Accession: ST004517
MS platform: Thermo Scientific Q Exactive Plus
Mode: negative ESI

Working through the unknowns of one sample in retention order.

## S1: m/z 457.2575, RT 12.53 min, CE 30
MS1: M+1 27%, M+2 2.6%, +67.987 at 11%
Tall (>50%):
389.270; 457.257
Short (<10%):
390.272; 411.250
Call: Best ion formula, uncertain: C25H38NaO6-. This ion alone may not settle the call.
Peak formulas, by exact mass: m/z 389.270 C24H37O4- loss of CHNaO2; m/z 457.257 C25H38NaO6- precursor

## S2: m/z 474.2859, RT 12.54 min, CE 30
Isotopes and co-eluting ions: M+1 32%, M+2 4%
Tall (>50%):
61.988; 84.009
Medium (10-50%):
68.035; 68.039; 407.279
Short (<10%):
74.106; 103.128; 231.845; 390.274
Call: Best ion formula, uncertain: C27H40NO6-. This scan alone may not settle the call.
Peak formulas, by exact mass: m/z 84.009 C3H2NO2-; m/z 407.279 C24H39O5- loss of C3HNO

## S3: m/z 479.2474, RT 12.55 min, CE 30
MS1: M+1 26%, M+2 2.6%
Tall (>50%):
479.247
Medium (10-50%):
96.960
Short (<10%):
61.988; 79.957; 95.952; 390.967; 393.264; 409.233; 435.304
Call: Best ion formula, uncertain: C26H39O6S-.
Peak formulas, by exact mass: m/z 96.960 HO4S-; m/z 393.264 C23H37O5- loss of C3H2OS; m/z 479.247 C26H39O6S- precursor

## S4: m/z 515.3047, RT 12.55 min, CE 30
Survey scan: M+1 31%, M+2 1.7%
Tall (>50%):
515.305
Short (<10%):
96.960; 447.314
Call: Best ion formula, uncertain: C27H47O7S-. Class: Steroids and steroid derivatives.
Peak formulas, by exact mass: m/z 96.960 HO4S-; m/z 515.305 C27H47O7S- precursor
Candidates for C27H48O7S [M-H]-, with the chance of each: CC(CO)CCCC(C)C1CCC2C3C(O)CC4C(O)C(OS(=O)(=O)O)CCC4(C)C3CCC12C, p=13%; CC(CCCC(C)C1CCC2C3C(O)CC4C(O)C(O)CCC4(C)C3CCC12C)COS(=O)(=O)O, p=7%; CC(C)C(CCC(C)C1CC(O)C2C3CC(O)C4CC(O)CCC4(C)C3CCC12C)OS(=O)(=O)O, p=6%; CC(CCCC(C)C1CCC2C1(C)CCC1C3(C)CCC(O)CC3CC(O)C12O)COS(=O)(=O)O, p=5%; not listed, p=69%

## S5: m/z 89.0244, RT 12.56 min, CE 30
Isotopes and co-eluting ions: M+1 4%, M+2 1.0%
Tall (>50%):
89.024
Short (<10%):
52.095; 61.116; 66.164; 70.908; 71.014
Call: Composition C3H5O3-; not identified further. This scan alone may not settle the call.

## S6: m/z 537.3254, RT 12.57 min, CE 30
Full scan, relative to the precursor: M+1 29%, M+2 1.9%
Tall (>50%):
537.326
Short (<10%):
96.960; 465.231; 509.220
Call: Composition C30H49O6S-; not identified further. This scan alone may not settle the call.
Peak formulas, by exact mass: m/z 96.960 HO4S-; m/z 465.231 C25H37O6S- loss of C5H12; m/z 537.326 C30H49O6S- precursor

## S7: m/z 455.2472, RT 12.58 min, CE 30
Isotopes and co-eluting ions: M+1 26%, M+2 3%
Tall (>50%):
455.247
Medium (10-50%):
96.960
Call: [M-H]- of C24H40O6S; probably SLCA - Sulfolithocholic acid, CC(CCC(=O)O)C1CCC2C3CCC4CC(OS(=O)(=O)O)CCC4(C)C3CCC12C or a near isomer.
Peak formulas, by exact mass: m/z 96.960 HO4S-; m/z 455.247 C24H39O6S- precursor
Candidates for C24H40O6S [M-H]-, with the chance of each: SLCA - Sulfolithocholic acid, CC(CCC(=O)O)C1CCC2C3CCC4CC(OS(=O)(=O)O)CCC4(C)C3CCC12C, p=48%; not listed, p=52%

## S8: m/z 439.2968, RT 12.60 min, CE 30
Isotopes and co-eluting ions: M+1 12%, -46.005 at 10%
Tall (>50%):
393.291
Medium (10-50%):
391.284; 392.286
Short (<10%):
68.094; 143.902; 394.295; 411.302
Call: Best ion formula, uncertain: C25H41O6-. What was isolated is the M+2 isotope of that ion.

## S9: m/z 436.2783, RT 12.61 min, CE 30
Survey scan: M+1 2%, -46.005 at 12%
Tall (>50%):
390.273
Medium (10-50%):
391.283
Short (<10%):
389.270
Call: Best ion formula, uncertain: C25H39O6-. What was isolated is the M+1 isotope of that ion.

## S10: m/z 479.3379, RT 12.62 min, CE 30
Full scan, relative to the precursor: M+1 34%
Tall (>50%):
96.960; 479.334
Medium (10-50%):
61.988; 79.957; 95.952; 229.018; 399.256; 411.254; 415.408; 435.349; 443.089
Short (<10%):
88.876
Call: Best ion formula, uncertain: C28H47O6-. This scan alone may not settle the call.

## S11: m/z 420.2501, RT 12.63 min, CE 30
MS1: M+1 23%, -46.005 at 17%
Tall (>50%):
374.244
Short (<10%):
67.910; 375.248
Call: Composition C22H34N3O5-; not identified further. This scan alone may not settle the call.
Peak formulas, by exact mass: m/z 374.244 C21H32N3O3- loss of CH2O2

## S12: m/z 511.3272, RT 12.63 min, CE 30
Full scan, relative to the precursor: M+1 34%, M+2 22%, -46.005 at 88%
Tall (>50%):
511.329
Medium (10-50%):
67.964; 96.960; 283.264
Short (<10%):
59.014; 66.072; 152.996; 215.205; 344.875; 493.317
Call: Best ion formula, uncertain: C28H47O8-. This scan alone may not settle the call.

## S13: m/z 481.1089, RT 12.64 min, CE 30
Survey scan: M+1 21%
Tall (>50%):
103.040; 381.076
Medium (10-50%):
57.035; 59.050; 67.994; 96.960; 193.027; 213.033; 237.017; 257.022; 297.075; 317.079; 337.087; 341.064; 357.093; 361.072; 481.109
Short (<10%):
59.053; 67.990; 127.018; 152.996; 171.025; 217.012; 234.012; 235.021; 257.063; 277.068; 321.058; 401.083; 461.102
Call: No confident match or formula.

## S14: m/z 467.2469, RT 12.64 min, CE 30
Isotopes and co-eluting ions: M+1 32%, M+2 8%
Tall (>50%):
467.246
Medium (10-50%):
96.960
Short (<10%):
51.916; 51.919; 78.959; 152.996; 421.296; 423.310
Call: C25H39O6S-; most likely C25H40O6S as [M-H]-. No structure assigned.
Peak formulas, by exact mass: m/z 96.960 HO4S-; m/z 467.246 C25H39O6S- precursor
Candidates for C25H40O6S [M-H]-, with the chance of each: halisulfate 9, CC1CCC2C(=CCCC2(C)C)C1(C)CCC(CCCC1=CC(=O)OC1)COS(=O)(=O)O, p=43%; CC1CCC2C(=CCCC2(C)C)C1(C)CCC(CCCC1=CCOC1=O)COS(=O)(=O)O, p=6%; not listed, p=51%

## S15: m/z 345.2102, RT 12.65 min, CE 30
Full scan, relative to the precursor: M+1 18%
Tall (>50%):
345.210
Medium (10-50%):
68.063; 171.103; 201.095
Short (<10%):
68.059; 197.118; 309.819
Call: C18H33O4S-; most likely C18H34O4S as [M-H]-. No structure assigned. This scan alone may not settle the call.
Peak formulas, by exact mass: m/z 171.103 C9H15O3- loss of C9H18OS; m/z 197.118 C11H17O3- loss of C7H16OS; m/z 201.095 C10H17O2S- loss of C8H16O2; m/z 345.210 C18H33O4S- precursor

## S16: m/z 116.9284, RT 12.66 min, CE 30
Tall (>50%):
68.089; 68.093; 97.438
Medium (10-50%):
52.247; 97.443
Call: Reads as inorganic or metal-containing ion. This scan alone may not settle the call.
